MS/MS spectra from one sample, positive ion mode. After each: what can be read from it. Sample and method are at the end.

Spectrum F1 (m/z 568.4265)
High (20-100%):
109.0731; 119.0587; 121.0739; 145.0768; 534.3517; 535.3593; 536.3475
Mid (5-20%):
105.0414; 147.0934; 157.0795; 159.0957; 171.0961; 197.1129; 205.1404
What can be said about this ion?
No formula scored well. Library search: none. Retention time: 426 s.

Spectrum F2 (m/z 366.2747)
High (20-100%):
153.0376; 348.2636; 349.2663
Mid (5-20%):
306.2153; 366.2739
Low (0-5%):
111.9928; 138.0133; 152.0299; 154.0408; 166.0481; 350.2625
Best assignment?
Neutral losses: H2O to 348.2636. Formula candidates: C20H36N3O3+ (score 0.46, explains 31%). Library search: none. Retention time: 323 s.

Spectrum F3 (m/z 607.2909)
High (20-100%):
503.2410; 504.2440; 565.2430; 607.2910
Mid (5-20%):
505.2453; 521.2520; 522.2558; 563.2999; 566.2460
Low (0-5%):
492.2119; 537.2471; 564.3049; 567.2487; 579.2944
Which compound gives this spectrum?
Neutral losses: C3H6 to 565.2430, CO2 to 563.2999. No formula scored well. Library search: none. Retention time: 375 s.

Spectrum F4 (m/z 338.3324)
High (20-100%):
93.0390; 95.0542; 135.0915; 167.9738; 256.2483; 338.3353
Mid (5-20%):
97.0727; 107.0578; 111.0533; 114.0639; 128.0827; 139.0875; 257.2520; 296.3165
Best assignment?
Small ions: 135.0915 C8H11N2+. No formula scored well. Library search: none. Retention time: 393 s.

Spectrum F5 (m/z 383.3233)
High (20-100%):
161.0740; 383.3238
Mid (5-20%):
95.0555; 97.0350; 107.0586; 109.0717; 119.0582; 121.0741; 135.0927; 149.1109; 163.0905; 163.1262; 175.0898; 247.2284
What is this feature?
No formula scored well. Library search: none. Retention time: 412 s.

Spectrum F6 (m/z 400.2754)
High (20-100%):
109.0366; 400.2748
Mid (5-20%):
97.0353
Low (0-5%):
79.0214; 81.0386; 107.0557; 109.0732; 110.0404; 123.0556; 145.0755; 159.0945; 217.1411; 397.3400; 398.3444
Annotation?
Small ions: 145.0755 C9H9N2+, 123.0556 C6H7N2O+. No formula scored well. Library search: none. Retention time: 432 s.

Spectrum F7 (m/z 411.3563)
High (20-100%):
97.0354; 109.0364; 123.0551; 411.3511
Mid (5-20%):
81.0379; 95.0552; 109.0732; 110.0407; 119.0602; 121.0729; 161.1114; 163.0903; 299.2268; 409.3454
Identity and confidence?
Small ions: 123.0551 C6H7N2O+, 119.0602 C7H7N2+. No formula scored well. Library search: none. Retention time: 423 s.

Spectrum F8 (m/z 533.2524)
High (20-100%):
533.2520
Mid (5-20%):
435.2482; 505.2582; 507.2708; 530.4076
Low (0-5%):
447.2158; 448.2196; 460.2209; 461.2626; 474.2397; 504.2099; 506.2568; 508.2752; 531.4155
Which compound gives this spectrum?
Ion formula probably C30H38NaO7+. Retention time: 312 s.

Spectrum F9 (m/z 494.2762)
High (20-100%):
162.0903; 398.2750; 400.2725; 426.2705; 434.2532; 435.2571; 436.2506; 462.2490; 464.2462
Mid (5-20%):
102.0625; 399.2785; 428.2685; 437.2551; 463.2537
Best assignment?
Neutral losses: CH4O to 462.2490, C2H4O2 to 434.2532. No formula scored well. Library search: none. Retention time: 316 s.

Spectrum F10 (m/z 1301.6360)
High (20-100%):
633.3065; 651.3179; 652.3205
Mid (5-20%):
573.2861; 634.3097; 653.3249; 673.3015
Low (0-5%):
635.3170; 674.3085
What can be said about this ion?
Ion formula probably C76H85N8O12+. Another ion of the same compound would help confirm this. Much of the strong signal is not assigned to this ion. Retention time: 347 s.

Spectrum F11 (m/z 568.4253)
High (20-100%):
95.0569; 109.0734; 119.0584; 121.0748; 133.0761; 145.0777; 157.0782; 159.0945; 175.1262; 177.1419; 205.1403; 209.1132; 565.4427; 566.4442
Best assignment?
Small ions: 133.0761 C8H9N2+. No formula scored well. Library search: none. Retention time: 447 s.

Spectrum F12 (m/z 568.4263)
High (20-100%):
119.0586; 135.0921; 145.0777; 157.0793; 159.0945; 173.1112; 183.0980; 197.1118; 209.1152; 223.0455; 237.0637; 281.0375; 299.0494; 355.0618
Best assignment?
Small ions: 135.0921 C8H11N2+. No formula scored well. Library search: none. Retention time: 356 s.

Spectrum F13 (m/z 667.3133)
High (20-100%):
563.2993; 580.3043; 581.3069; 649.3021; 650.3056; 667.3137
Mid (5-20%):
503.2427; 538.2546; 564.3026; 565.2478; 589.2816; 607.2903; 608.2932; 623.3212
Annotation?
Neutral losses: H2O to 649.3021, CO2 to 623.3212, C2H4O2 to 607.2903. Ion formula probably C38H43N4O7+. (p = 0.55). Retention time: 338 s.

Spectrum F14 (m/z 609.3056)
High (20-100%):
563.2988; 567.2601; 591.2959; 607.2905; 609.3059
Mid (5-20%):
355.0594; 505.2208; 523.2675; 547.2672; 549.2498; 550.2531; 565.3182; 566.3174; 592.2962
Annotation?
Neutral losses: CH2O2 to 563.2988. Formula candidates: C34H42N4NaO5+ (score 0.14, explains 64%). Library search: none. Retention time: 335 s.

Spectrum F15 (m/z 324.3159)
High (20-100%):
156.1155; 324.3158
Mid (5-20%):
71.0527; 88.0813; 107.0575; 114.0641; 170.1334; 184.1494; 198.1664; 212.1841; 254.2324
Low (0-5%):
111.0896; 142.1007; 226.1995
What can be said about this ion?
No formula scored well. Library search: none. Retention time: 300 s.

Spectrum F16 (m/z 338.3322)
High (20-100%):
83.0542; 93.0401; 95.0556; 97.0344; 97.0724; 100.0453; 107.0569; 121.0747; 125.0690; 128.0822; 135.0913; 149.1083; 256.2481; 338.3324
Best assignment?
Small ions: 135.0913 C8H11N2+, 128.0822 C5H10N3O+. No formula scored well. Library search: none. Retention time: 348 s.

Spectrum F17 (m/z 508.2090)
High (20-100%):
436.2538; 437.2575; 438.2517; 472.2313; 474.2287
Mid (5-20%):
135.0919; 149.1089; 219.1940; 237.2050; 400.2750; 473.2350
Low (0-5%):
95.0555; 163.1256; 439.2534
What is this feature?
Neutral losses: HCl to 472.2313. Small ions: 135.0919 C8H11N2+. No formula scored well. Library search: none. Retention time: 246 s.

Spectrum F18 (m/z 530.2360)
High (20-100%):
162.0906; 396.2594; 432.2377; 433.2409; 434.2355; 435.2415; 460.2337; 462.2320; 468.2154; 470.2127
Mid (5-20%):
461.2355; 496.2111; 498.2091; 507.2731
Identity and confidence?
Neutral losses: CH4O to 498.2091, C2H4O2 to 470.2127. No formula scored well. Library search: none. Retention time: 291 s.

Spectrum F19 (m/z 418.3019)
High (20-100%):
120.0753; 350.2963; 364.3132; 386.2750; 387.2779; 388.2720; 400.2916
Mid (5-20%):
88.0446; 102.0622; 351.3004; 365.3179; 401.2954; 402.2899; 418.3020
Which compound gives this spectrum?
Neutral losses: H2O to 400.2916, CH4O to 386.2750. No formula scored well. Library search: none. Retention time: 257 s.

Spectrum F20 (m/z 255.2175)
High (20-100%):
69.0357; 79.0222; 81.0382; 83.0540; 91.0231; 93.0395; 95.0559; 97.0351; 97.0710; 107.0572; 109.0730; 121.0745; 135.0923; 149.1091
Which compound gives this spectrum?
No formula scored well. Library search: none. Retention time: 248 s.

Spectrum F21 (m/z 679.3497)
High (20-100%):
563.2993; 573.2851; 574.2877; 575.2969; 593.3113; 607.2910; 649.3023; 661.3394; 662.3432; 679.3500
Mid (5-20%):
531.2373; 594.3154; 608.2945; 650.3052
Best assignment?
Neutral losses: H2O to 661.3394. Formula candidates: C41H48FN4O2S+ (score 0.85, explains 96%). Top candidate: [M+H]+ of C41H47FN4O2S. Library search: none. Retention time: 371 s.

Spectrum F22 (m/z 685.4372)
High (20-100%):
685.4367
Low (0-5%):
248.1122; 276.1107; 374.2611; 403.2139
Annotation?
Ion formula probably C42H63NaO4P+. Another ion of the same compound would help confirm this. Retention time: 477 s.

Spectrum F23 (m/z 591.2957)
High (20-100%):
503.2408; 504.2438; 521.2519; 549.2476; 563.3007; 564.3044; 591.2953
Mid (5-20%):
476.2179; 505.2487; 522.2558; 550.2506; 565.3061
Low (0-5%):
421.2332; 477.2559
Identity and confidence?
Neutral losses: CO to 563.3007, C3H6 to 549.2476. No formula scored well. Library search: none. Retention time: 376 s.

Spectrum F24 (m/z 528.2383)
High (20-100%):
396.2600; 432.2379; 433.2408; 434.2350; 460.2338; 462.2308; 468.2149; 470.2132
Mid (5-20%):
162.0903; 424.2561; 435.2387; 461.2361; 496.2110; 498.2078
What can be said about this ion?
Neutral losses: CH4O to 496.2110, C2H4O2 to 468.2149. No formula scored well. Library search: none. Retention time: 288 s.

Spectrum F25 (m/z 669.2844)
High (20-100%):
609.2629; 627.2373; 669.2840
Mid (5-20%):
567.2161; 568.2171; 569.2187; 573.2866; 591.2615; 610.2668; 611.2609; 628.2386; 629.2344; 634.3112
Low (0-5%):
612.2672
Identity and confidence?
Neutral losses: C3H6 to 627.2373, C2H4O2 to 609.2629. No formula scored well. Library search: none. Retention time: 410 s.

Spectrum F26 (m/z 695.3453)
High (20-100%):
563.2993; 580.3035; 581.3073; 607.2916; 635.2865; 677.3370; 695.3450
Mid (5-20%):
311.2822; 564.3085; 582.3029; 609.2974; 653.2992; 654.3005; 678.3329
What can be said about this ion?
Ion formula probably C40H47N4O7+. A better scan would help confirm this. (p = 0.65). Retention time: 364 s.

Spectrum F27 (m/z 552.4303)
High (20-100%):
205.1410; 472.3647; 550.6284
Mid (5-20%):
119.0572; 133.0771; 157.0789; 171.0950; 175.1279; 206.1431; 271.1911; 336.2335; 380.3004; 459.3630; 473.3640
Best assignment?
No formula scored well. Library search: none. Retention time: 492 s.

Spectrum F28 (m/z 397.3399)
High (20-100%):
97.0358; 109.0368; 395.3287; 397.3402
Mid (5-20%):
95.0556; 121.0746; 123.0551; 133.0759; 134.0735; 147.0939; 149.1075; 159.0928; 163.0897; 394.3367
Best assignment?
Small ions: 149.1075 C9H13N2+, 133.0759 C8H9N2+, 123.0551 C6H7N2O+. No formula scored well. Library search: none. Retention time: 406 s.

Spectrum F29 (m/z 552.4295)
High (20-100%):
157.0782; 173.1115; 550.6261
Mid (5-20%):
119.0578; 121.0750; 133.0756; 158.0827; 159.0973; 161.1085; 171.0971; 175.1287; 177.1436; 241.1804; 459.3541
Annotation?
Small ions: 133.0756 C8H9N2+. No formula scored well. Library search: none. Retention time: 467 s.

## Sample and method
Source: Moorena bouillonii
Instrument: impact HD
Setting: American Samoa
Material: cyanobacterial biomass
Extract: dichloromethane-methanol (2:1)
Shrimp association: shrimp
Latitude and longitude as deposited: 14.33 S, 170.80 W
Title: Moorena bouillonii extracts
MassIVE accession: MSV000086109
